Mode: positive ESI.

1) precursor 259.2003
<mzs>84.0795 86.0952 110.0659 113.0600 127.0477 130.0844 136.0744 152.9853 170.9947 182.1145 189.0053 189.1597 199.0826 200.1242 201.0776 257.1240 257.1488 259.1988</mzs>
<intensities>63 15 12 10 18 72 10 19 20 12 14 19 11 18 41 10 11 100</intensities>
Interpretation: Tentative composition C13H27N2O3+. This spectrum alone may not be enough to confirm it. Much of the strong signal is not assigned to this ion. RT = 25 s

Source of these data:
Organism: Homo sapiens
Instrument: maXis
Preparation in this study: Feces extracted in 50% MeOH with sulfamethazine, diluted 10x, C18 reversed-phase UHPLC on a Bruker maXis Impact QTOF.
Extract: 50% methanol
Material: feces
Treatment: no buffer
Clinical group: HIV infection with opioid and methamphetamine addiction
Method: C18 RP-UHPLC, Bruker maXis Impact
Dataset: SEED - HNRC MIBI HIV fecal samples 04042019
Keywords: CMI, SEED, HIV, fecal, Human
